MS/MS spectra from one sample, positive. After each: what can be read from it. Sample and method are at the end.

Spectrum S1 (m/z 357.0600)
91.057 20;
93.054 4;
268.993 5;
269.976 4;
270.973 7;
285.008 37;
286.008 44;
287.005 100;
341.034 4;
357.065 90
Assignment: Likely inorganic or metal-containing ion. This scan alone may not settle the call. (p = 0.72). Retention 0.1 min.

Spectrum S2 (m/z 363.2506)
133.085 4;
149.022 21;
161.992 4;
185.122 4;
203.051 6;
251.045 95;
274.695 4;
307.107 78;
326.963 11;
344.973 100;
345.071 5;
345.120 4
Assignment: Best ion formula, uncertain: C22H35O4+. Much of the strong signal is not assigned to this ion. Retention 0.4 min.

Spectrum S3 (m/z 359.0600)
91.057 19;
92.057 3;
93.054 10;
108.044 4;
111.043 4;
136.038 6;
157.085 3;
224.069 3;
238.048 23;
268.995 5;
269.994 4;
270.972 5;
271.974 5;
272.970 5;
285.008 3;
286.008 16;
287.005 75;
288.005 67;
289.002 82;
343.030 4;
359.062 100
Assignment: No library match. No confident formula. Low-mass fragments fit 111.043 C6H7O2+, 93.054 C3H9O3+. Retention 0.5 min.

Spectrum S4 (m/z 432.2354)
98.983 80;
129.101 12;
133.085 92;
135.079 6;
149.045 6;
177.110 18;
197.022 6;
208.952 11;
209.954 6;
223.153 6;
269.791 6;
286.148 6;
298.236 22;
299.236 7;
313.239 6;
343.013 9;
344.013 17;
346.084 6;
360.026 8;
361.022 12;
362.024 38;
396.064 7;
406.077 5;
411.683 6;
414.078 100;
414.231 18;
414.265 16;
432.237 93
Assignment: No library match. No confident formula. Low-mass fragments fit 149.045 C6H5N4O+, 135.079 C9H11O+, 133.085 C6H13O3+, 129.101 C6H13N2O+. Retention 0.5 min.

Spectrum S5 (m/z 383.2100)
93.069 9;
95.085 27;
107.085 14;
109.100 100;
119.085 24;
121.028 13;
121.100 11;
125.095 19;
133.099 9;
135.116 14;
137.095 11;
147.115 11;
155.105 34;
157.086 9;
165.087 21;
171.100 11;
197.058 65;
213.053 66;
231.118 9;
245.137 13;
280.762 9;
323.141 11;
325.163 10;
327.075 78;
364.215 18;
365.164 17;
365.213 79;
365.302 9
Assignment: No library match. No confident formula. Low-mass fragments fit 171.100 C9H15O3+, 155.105 C9H15O2+, 137.095 C9H13O+, 135.116 C10H15+, 121.100 C9H13+, 119.085 C9H11+, 109.100 C8H13+, 107.085 C8H11+, 95.085 C7H11+, 93.069 C7H9+. Retention 0.6 min.

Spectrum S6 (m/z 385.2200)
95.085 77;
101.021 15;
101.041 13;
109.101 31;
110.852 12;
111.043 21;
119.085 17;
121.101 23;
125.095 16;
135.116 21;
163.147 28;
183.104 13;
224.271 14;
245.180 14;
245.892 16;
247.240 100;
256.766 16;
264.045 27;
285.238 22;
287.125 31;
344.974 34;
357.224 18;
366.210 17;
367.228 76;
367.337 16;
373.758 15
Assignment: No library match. No confident formula. Low-mass fragments fit 163.147 C12H19+, 135.116 C10H15+, 125.095 C8H13O+, 119.085 C9H11+, 111.043 C6H7O2+, 109.101 C8H13+, 95.085 C7H11+. Retention 0.7 min.

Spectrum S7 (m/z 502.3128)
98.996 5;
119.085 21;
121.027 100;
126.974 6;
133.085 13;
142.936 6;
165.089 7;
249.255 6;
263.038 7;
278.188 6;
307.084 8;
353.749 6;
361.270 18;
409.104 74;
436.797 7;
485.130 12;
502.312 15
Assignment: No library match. No confident formula. Low-mass fragments fit 133.085 C6H13O3+, 119.085 C9H11+. Retention 0.8 min.

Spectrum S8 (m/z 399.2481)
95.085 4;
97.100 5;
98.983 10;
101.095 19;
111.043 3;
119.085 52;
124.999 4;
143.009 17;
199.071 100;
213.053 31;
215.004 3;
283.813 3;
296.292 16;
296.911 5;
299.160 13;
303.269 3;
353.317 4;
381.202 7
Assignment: [M+H]+ of C18H39O7P; best candidate, uncertain: Tri(butoxyethyl)phosphate, CCCCOCCOP(=O)(OCCOCCCC)OCCOCCCC. Likely class: Organic phosphoric acids and derivatives. (p = 0.62). Retention 0.8 min.
Fragment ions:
  299.160 C12H28O6P+
  199.071 C6H16O5P+
  143.009 C2H8O5P+
  124.999 C2H6O4P+
  119.085 C9H11+
  101.095 C6H13O+
  98.983 H4O4P+
  97.100 C7H13+
  95.085 C7H11+
Ranked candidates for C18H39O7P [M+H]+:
  Tri(butoxyethyl)phosphate, CCCCOCCOP(=O)(OCCOCCCC)OCCOCCCC (62%)
  tris[1-(2-methylpropoxy)ethyl] phosphate, CC(C)COC(C)OP(=O)(OC(C)OCC(C)C)OC(C)OCC(C)C (5%)
  tris[2-(2-methylpropoxy)ethyl] phosphate, CC(C)COCCOP(=O)(OCCOCC(C)C)OCCOCC(C)C (3%)
  other (30%)

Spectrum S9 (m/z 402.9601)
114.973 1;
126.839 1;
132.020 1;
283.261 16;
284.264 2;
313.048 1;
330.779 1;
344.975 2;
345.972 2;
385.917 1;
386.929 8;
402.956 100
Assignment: Likely inorganic or metal-containing ion. This scan alone may not settle the call. (p = 0.78). Retention 0.9 min.

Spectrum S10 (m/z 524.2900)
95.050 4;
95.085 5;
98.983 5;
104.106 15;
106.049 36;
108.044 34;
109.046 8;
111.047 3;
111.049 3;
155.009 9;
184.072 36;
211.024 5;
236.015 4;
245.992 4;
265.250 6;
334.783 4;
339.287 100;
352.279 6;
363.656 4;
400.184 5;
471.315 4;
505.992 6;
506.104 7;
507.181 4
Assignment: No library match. No confident formula. Low-mass fragments fit 108.044 C6H6NO+, 106.049 C3H8NO3+, 104.106 C5H14NO+. Retention 1.0 min.

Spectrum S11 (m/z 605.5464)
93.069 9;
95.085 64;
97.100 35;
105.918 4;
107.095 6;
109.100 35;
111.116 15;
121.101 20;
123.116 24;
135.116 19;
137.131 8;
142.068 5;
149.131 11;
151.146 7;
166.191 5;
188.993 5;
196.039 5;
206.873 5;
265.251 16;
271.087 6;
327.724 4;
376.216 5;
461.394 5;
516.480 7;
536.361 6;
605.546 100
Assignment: Likely formula C39H74O5 ([M+H-H2O]+, ion C39H73O4+). Likely class: Glycerolipids. (p = 0.90). Retention 1.0 min.
Fragment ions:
  605.546 C39H73O4+ precursor
  461.394 C30H53O3+
  265.251 C18H33O+
  151.146 C11H19+
  149.131 C11H17+
  137.131 C10H17+
  135.116 C10H15+
  123.116 C9H15+
  121.101 C9H13+
  111.116 C8H15+
  109.100 C8H13+
  97.100 C7H13+
  95.085 C7H11+
  93.069 C7H9+

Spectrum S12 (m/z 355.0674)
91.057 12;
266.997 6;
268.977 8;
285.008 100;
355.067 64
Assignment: Likely siloxane background ion. (p = 0.95). Retention 1.1 min.

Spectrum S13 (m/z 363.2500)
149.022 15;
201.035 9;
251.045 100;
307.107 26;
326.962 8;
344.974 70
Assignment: Best ion formula, uncertain: C22H35O4+. Much of the strong signal is not assigned to this ion. Retention 1.4 min.

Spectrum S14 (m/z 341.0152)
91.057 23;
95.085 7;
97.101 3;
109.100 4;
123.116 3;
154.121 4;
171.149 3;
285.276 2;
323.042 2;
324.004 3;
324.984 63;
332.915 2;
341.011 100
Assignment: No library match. Candidate ion formulas, none certain: C14H14ClN2O2S2+ (50% of fragment height). Low-mass fragments fit 109.100 C8H13+, 97.101 C7H13+, 95.085 C7H11+. Retention 1.5 min.

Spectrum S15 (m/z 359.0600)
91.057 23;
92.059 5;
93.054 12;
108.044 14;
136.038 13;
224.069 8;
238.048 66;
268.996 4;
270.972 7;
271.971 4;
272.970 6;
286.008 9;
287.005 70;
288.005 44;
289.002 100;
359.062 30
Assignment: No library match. No confident formula. Low-mass fragments fit 108.044 C6H6NO+, 93.054 C3H9O3+. Retention 1.6 min.

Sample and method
Source: Homo sapiens
MS platform: LTQ Orbitrap Velos
Preparation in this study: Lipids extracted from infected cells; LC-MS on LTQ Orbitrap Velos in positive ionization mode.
Sample metadata: method: lipidomics, positive ionization, LTQ Orbitrap Velos; dose: MOI 5; time: 36 h post-infection; treatment: icSARS-CoV delta ORF6 mutant infection; strain: 2B4; material: cells
Dataset: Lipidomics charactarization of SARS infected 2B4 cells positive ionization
